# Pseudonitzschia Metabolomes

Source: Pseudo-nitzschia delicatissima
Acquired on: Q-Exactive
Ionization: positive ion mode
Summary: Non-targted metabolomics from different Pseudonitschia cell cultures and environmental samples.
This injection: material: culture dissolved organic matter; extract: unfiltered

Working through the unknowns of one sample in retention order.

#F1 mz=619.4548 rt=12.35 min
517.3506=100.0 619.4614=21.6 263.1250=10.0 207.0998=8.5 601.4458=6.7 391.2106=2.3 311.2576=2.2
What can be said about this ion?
Tentative composition C35H64NaO7+. Confidence 0.66.
Structure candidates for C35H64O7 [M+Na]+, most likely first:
  CCCCCCCCCCCCC(O)C1CCC(C(O)CCCCC(O)CCCCCC2CC(CC(C)=O)C(=O)O2)O1: 11%
  not listed: 89%
Assigned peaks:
  207.0998: C10H16NaO3+
  263.1250: C13H20NaO4+
  517.3506: C29H50NaO6+
  601.4458: C35H62NaO6+ (loss of H2O)
  619.4614: C35H64NaO7+ precursor

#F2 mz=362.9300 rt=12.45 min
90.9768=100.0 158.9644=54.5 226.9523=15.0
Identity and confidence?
Reads as salt cluster ion (C2H9O10SNa6+). Confidence 0.97.

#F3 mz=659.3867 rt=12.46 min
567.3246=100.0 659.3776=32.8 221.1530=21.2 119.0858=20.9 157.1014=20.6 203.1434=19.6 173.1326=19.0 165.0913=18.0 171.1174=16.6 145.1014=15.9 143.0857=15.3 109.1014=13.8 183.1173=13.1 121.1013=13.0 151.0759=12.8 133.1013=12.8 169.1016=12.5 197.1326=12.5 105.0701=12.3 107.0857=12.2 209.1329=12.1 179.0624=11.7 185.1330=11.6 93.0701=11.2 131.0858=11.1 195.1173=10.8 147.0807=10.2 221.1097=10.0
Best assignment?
Fragments with one fitting formula: 173.1326 C13H17+, 171.1174 C13H15+, 169.1016 C13H13+, 157.1014 C12H13+, 151.0759 C9H11O2+, 145.1014 C11H13+, 143.0857 C11H11+, 133.1013 C10H13+, 131.0858 C10H11+, 121.1013 C9H13+, 119.0858 C9H11+, 109.1014 C8H13+, 107.0857 C8H11+, 105.0701 C8H9+, 93.0701 C7H9+. Ranked ion formulas (unconfirmed): C31H55N4O11+ (score 0.14, explains 100%).
